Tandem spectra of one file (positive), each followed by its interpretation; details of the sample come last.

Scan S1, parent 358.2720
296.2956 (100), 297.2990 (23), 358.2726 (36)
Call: Best ion formula, uncertain: C21H37NNaO2+. This ion alone may not settle the call. Much of the strong signal is not assigned to this ion. Eluted at 5.7 min.

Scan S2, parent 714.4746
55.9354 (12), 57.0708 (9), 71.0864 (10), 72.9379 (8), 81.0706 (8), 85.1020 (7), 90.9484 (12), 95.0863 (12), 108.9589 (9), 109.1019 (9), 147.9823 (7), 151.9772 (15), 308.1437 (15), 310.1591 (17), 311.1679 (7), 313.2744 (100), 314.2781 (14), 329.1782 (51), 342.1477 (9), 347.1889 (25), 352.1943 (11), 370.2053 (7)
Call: Small ions: 109.1019 C8H13+, 95.0863 C7H11+, 85.1020 C6H13+, 81.0706 C6H9+, 71.0864 C5H11+, 57.0708 C4H9+. Eluted at 5.9 min.

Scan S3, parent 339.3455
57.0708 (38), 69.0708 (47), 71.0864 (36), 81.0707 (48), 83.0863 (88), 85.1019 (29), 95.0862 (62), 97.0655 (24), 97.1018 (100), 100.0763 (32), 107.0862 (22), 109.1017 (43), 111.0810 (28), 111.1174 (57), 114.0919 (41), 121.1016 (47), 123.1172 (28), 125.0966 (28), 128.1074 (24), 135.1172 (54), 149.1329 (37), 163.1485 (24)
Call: [M+H]+ of FA 22:1 amide, C22H43NO. The selected precursor is its M+1 isotope peak. (p = 0.93). Eluted at 5.8 min.

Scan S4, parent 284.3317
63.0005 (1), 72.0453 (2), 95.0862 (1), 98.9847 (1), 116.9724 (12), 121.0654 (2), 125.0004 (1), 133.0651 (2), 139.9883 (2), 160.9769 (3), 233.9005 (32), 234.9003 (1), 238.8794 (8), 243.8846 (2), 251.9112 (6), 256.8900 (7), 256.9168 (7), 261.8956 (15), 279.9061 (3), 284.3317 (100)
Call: Likely inorganic or metal-containing ion. (p = 0.80). Eluted at 5.8 min.

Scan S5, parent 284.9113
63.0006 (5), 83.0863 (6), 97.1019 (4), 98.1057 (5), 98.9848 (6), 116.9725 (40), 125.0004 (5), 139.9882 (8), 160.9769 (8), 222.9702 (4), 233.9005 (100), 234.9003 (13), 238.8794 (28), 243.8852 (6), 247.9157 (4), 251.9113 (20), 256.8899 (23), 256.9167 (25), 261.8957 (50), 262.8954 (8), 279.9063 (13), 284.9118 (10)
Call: Likely inorganic or metal-containing ion. (p = 0.80). Eluted at 5.7 min.

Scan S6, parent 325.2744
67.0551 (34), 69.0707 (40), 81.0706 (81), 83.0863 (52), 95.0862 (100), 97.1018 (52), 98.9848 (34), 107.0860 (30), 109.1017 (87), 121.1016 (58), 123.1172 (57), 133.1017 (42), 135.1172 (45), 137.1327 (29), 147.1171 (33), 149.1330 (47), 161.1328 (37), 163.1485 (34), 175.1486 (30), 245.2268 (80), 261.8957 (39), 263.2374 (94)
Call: Likely the lipid FA 18:2 ester of ethylene glycol (C20H36O3, [M+H]+). (p = 0.75). Eluted at 5.8 min.
Peaks:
  67.0551: C5H7+
  69.0707: C5H9+
  81.0706: C6H9+
  83.0863: C6H11+
  95.0862: C7H11+
  97.1018: C7H13+
  107.0860: C8H11+
  109.1017: C8H13+
  121.1016: C9H13+
  123.1172: C9H15+
  133.1017: C10H13+
  135.1172: C10H15+
  137.1327: C10H17+
  147.1171: C11H15+
  149.1330: C11H17+
  161.1328: C12H17+
  163.1485: C12H19+
  175.1486: C13H19+
  245.2268: C18H29+
  263.2374: C18H31O+

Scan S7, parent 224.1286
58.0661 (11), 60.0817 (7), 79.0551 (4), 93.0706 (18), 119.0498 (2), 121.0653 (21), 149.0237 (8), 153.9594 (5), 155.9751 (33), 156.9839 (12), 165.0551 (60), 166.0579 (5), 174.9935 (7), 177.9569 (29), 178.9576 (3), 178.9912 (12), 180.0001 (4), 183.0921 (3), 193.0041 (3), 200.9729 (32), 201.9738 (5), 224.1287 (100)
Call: Best ion formula, uncertain: C12H18NO3+. Eluted at 5.7 min.

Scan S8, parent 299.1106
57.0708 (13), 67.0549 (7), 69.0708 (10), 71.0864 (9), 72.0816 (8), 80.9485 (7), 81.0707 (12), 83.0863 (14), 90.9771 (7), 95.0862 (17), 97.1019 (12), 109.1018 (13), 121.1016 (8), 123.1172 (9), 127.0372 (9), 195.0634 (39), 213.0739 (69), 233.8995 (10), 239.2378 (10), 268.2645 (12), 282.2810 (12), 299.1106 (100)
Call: Best ion formula, uncertain: C12H20NaO7+. (p = 0.79). Eluted at 5.8 min.
Peaks:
  57.0708: C4H9+
  67.0549: C5H7+
  69.0708: C5H9+
  71.0864: C5H11+
  81.0707: C6H9+
  83.0863: C6H11+
  95.0862: C7H11+
  97.1019: C7H13+
  109.1018: C8H13+
  121.1016: C9H13+
  123.1172: C9H15+
  127.0372: C4H8NaO3+
  195.0634: C8H12NaO4+
  213.0739: C8H14NaO5+
  299.1106: C12H20NaO7+ precursor

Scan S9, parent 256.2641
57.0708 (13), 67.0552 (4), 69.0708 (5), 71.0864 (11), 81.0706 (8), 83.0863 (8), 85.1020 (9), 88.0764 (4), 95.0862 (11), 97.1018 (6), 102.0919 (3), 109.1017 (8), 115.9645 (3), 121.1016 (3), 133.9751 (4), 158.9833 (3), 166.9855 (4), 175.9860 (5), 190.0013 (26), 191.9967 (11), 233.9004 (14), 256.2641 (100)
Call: Composition C16H34NO+; not identified further. (p = 1.00). Eluted at 5.9 min.
Peaks:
  57.0708: C4H9+
  67.0552: C5H7+
  69.0708: C5H9+
  71.0864: C5H11+
  81.0706: C6H9+
  83.0863: C6H11+
  85.1020: C6H13+
  88.0764: C4H10NO+
  95.0862: C7H11+
  97.1018: C7H13+
  102.0919: C5H12NO+
  109.1017: C8H13+
  121.1016: C9H13+
  256.2641: C16H34NO+ precursor

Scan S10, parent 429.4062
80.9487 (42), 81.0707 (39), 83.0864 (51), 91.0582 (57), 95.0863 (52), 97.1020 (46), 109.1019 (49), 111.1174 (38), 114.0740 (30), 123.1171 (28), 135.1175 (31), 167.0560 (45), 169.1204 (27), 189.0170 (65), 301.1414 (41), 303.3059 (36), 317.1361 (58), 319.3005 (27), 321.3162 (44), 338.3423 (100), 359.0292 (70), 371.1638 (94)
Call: Best ion formula, uncertain: C25H53N2O3+. This scan alone may not settle the call. (p = 0.75). Eluted at 5.8 min.
Peaks:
  81.0707: C6H9+
  83.0864: C6H11+
  95.0863: C7H11+
  97.1020: C7H13+
  109.1019: C8H13+
  111.1174: C8H15+
  123.1171: C9H15+
  135.1175: C10H15+
  303.3059: C22H39+
  319.3005: C22H39O+
  321.3162: C22H41O+
  338.3423: C22H44NO+

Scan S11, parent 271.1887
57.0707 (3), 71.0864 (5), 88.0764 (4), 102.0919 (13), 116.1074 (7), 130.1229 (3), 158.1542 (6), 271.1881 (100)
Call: Small ions: 71.0864 C5H11+, 57.0707 C4H9+. Eluted at 5.8 min.

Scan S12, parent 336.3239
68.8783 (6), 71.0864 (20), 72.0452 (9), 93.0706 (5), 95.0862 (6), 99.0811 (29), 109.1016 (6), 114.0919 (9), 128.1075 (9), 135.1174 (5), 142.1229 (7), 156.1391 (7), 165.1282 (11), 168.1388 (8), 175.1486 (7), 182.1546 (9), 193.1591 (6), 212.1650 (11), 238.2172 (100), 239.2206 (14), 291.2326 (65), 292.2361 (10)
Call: Small ions: 135.1174 C10H15+, 128.1075 C7H14NO+, 114.0919 C6H12NO+, 109.1016 C8H13+, 99.0811 C6H11O+, 95.0862 C7H11+, 93.0706 C7H9+, 72.0452 C3H6NO+, 71.0864 C5H11+. Eluted at 5.7 min.

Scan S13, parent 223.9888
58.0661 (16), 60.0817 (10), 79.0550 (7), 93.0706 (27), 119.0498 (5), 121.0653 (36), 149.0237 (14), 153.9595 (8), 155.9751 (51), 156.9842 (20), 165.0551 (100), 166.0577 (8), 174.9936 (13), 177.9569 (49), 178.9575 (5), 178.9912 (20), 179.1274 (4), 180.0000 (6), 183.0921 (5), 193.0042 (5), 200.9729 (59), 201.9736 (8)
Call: Likely inorganic or metal-containing ion. This scan alone may not settle the call. (p = 0.78). Eluted at 5.7 min.

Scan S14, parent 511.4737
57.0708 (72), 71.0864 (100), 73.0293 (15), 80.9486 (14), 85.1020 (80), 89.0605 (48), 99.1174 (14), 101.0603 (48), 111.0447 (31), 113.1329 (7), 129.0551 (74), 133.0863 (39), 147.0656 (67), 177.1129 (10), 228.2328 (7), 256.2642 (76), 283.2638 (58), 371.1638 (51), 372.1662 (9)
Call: Composition C32H63O4+; not identified further. This scan alone may not settle the call. (p = 0.96). Eluted at 5.8 min.
Peaks:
  57.0708: C4H9+
  71.0864: C5H11+
  73.0293: C3H5O2+
  85.1020: C6H13+
  99.1174: C7H15+
  101.0603: C5H9O2+
  111.0447: C6H7O2+
  113.1329: C8H17+
  129.0551: C6H9O3+
  147.0656: C6H11O4+
  283.2638: C18H35O2+

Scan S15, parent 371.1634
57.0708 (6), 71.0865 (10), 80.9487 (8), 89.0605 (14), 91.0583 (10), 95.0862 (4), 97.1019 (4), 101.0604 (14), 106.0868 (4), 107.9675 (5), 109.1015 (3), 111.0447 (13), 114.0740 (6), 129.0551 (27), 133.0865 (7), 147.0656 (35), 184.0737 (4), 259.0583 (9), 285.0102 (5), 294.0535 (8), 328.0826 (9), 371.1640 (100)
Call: Reads as magnesium adduct ion (MgC12H29NO10+). (p = 0.53). Eluted at 5.8 min.

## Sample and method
Species: Mus musculus
MS platform: Q Exactive Plus
Run details: strain: Neuro-2a; treatment: imidacloprid; material: cells
Data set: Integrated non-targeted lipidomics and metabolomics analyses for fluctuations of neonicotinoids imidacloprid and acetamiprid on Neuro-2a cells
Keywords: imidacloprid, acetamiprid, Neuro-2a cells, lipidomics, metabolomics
